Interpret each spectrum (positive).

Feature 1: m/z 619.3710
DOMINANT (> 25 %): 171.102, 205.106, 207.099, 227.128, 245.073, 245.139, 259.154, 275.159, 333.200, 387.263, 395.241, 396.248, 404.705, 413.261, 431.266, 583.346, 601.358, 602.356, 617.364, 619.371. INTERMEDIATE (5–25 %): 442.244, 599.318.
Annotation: Mass differences fit H2O to 601.358, 2 H2O to 583.346. tR 5.0 min.

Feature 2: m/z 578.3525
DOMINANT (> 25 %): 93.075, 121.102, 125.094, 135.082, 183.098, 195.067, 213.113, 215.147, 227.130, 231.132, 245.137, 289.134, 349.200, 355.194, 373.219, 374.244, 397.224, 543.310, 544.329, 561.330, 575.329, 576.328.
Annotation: Best ion formula, uncertain: C28H52NO11+. This scan alone may not settle the call. tR 5.0 min.
Fragment ions: 121.102 C9H13+; 125.094 C8H13O+; 135.082 C9H11O+; 195.067 C10H11O4+; 213.113 C11H17O4+; 245.137 C12H21O5+; 355.194 C15H31O9+; 373.219 C19H33O7+; 543.310 C28H47O10+ loss of H2O + NH3; 561.330 C28H49O11+ loss of NH3

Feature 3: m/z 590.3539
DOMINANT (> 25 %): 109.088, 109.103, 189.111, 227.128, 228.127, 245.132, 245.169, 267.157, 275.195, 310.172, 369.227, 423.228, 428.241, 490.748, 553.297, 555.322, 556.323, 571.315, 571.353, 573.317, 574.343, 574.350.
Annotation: Best ion formula, uncertain: C29H52NO11+. This scan alone may not settle the call. tR 5.0 min.
Fragment ions: 109.103 C8H13+; 189.111 C9H17O4+; 227.128 C12H19O4+; 245.132 C19H17+; 267.157 C15H23O4+; 369.227 C20H33O6+; 555.322 C29H47O10+ loss of H2O + NH3

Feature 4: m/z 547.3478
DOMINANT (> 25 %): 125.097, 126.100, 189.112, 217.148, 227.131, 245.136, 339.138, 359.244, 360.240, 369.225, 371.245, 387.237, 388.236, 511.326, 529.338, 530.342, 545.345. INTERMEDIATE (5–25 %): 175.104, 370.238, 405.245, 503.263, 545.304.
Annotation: Best ion formula, uncertain: C28H51O10+. tR 5.0 min.
Fragment ions: 125.097 C8H13O+; 189.112 C9H17O4+; 245.136 C12H21O5+; 359.244 C19H35O6+ loss of C9H16O4; 369.225 C20H33O6+ loss of C8H18O4; 371.245 C20H35O6+ loss of C8H16O4; 387.237 C20H35O7+ loss of C8H16O3; 405.245 C20H37O8+ loss of C8H14O2; 511.326 C28H47O8+ loss of 2 H2O; 529.338 C28H49O9+ loss of H2O

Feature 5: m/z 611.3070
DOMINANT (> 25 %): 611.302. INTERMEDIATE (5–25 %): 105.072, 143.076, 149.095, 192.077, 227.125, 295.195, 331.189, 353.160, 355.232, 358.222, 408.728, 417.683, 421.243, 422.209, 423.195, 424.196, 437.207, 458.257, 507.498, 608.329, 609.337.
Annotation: Best ion formula, uncertain: C29H48NaO12+. This ion alone may not settle the call. tR 5.0 min.

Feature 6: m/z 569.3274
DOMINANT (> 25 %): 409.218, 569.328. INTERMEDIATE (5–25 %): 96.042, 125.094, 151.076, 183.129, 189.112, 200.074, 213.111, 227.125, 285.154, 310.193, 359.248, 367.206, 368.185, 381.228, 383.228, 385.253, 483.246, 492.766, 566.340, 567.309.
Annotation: Best ion formula, uncertain: C28H50NaO10+. tR 5.0 min.
Fragment ions: 151.076 C9H11O2+; 189.112 C9H17O4+; 227.125 C10H20NaO4+; 285.154 C11H25O8+; 367.206 C18H32NaO6+; 383.228 C17H35O9+ loss of C11H15NaO; 385.253 C19H38NaO6+ loss of C9H12O4; 409.218 C20H34NaO7+ loss of C8H16O3; 569.328 precursor

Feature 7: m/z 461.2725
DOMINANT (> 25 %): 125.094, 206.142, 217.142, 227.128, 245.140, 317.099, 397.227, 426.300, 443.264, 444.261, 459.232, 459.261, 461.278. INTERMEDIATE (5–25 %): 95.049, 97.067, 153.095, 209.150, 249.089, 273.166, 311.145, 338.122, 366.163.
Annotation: The ion is C23H41O9+. This scan alone may not settle the call. Some main peaks are unassigned, so the spectrum may be mixed. tR 5.1 min.

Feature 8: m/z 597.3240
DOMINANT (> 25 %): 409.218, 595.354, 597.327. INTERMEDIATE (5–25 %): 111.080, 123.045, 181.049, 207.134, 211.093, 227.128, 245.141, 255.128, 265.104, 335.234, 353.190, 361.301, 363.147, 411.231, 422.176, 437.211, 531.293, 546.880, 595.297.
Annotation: The ion is C29H50NaO11+. This ion alone may not settle the call. tR 5.2 min.
Fragment ions: 111.080 C7H11O+; 123.045 C7H7O2+; 207.134 C11H20NaO2+; 211.093 C9H16NaO4+; 227.128 C12H19O4+; 245.141 C12H21O5+; 353.190 C17H30NaO6+; 411.231 C20H36NaO7+ loss of C9H14O4; 437.211 C21H34NaO8+ loss of C8H16O3; 597.327 precursor

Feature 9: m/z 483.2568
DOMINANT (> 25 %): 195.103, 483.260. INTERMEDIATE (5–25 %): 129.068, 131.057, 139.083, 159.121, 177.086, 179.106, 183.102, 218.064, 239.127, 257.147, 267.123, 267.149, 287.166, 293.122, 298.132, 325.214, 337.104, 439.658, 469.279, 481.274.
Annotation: Best ion formula, uncertain: C23H40NaO9+. This ion alone may not settle the call. tR 5.2 min.

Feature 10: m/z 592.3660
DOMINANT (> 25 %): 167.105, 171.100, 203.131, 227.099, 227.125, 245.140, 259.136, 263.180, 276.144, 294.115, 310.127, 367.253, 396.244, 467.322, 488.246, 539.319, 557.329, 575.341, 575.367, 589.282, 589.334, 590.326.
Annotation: The ion is C29H54NO11+. This scan alone may not settle the call. tR 5.2 min.
Fragment ions: 171.100 C9H15O3+; 245.140 C12H21O5+; 263.180 C20H23+; 276.144 C12H22NO6+; 310.127 C15H20NO6+; 467.322 C23H47O9+ loss of C6H7NO2; 539.319 C29H47O9+ loss of 2 H2O + NH3; 557.329 C29H49O10+ loss of H2O + NH3; 575.341 C29H51O11+ loss of NH3

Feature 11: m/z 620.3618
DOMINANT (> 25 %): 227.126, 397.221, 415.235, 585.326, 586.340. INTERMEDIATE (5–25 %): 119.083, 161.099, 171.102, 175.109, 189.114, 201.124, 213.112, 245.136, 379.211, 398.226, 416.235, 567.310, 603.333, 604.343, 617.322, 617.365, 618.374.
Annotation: Best ion formula, uncertain: C30H54NO12+. tR 5.2 min.
Fragment ions: 171.102 C9H15O3+; 189.114 C9H17O4+; 213.112 C11H17O4+; 227.126 C12H19O4+; 245.136 C12H21O5+; 397.221 C21H33O7+; 415.235 C21H35O8+; 567.310 C30H47O10+ loss of 2 H2O + NH3; 585.326 C30H49O11+ loss of H2O + NH3; 603.333 C30H51O12+ loss of NH3

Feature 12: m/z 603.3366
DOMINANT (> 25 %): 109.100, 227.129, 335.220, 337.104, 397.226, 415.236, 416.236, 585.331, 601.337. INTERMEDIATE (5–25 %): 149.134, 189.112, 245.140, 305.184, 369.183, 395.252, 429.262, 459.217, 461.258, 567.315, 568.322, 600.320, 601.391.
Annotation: Best ion formula, uncertain: C30H51O12+. tR 5.3 min.
Fragment ions: 109.100 C8H13+; 149.134 C11H17+; 189.112 C9H17O4+; 227.129 C12H19O4+; 245.140 C12H21O5+; 335.220 C20H31O4+; 397.226 C21H33O7+; 415.236 C21H35O8+ loss of C9H16O4; 461.258 C19H41O12+ loss of C11H10; 567.315 C30H47O10+ loss of 2 H2O; 585.331 C30H49O11+ loss of H2O

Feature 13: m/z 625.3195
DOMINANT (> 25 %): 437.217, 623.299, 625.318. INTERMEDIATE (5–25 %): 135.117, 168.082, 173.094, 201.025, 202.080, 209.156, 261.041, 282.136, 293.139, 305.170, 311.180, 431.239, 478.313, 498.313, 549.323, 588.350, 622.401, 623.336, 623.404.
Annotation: The ion is C30H50NaO12+. This ion alone may not settle the call. tR 5.3 min.
Fragment ions: 135.117 C10H15+; 173.094 C10H14NaO+; 201.025 C4H9O9+; 209.156 C13H21O2+; 261.041 C13H9O6+; 305.170 C16H26NaO4+; 431.239 C23H36NaO6+ loss of C7H14O6; 625.318 precursor

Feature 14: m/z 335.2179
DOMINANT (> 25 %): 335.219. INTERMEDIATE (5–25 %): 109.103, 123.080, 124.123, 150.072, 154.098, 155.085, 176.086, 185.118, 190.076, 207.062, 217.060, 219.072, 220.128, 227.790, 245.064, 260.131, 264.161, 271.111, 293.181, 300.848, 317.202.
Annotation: Best ion formula, uncertain: C18H32NaO4+. This ion alone may not settle the call. tR 5.3 min.

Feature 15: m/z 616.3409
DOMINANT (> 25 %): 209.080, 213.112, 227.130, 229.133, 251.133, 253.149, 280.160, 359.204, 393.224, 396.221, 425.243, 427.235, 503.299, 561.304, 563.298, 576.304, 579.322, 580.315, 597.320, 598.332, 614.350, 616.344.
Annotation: Mass differences fit H2O to 598.332. Candidate ion formulas, none certain: C34H51NO7P+, score 0.27. tR 5.3 min.

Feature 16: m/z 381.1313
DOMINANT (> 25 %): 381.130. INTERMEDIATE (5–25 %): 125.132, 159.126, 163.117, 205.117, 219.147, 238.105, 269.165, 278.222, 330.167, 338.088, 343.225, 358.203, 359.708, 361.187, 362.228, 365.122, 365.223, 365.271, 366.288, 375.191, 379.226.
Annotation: Best ion formula, uncertain: C20H22NaO6+. This ion alone may not settle the call. Some main peaks are unassigned, so the spectrum may be mixed. tR 5.4 min.

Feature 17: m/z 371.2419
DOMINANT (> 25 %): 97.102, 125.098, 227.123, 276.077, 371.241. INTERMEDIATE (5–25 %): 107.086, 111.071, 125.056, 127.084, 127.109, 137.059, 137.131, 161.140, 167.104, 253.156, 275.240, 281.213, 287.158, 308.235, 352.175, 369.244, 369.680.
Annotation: Best ion formula, uncertain: C20H35O6+. This ion alone may not settle the call. tR 5.4 min.

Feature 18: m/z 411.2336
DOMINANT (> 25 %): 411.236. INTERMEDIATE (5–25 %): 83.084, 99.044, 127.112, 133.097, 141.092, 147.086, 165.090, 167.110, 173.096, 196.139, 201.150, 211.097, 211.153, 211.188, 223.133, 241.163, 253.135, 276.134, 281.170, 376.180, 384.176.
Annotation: Best ion formula, uncertain: C20H36NaO7+. tR 5.5 min.
Fragment ions: 83.084 C6H11+; 99.044 C5H7O2+; 127.112 C8H15O+; 141.092 C8H13O2+; 173.096 C12H13O+; 201.150 C11H21O3+; 211.097 C11H15O4+; 281.170 C14H26NaO4+ loss of C6H10O3; 411.236 precursor

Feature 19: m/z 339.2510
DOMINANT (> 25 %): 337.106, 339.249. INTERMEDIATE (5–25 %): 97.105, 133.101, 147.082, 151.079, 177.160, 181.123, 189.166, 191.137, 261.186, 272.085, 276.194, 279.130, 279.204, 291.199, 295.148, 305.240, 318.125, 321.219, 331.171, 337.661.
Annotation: Best ion formula, uncertain: C18H36NaO4+. This ion alone may not settle the call. Some main peaks are unassigned, so the spectrum may be mixed. tR 5.5 min.

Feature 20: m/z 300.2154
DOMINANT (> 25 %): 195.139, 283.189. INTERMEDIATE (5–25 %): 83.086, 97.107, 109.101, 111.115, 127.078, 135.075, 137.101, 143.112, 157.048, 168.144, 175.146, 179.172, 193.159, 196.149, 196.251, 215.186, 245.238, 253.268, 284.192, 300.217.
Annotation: Best ion formula, uncertain: C16H30NO4+. This scan alone may not settle the call. tR 5.6 min.
Fragment ions: 83.086 C6H11+; 109.101 C8H13+ loss of C8H17NO4; 111.115 C8H15+ loss of C8H15NO4; 157.048 C7H9O4+ loss of C9H21N; 193.159 C13H21O+ loss of C3H9NO3; 195.139 C12H19O2+ loss of C4H11NO2; 283.189 C16H27O4+ loss of NH3; 300.217 precursor

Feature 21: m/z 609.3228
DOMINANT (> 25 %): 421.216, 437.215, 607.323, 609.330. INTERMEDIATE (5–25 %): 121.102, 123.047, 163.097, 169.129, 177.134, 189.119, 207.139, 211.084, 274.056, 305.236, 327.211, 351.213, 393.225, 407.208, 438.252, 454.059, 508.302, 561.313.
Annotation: Best ion formula, uncertain: C30H50NaO11+. tR 5.6 min.
Fragment ions: 121.102 C9H13+; 163.097 C7H15O4+; 207.139 C13H19O2+; 211.084 C7H15O7+; 421.216 C21H34NaO7+ loss of C9H16O4

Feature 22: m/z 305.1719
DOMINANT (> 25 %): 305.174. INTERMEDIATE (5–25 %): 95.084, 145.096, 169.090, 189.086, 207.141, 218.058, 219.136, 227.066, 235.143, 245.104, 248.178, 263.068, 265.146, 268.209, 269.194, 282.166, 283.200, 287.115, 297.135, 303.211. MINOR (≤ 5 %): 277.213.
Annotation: The ion is C16H26NaO4+. This ion alone may not settle the call. tR 5.6 min.

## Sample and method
Mass spectrometer: maXis
Method: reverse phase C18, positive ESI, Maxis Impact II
Run type: blank
Study: Lululemon clothes study
MassIVE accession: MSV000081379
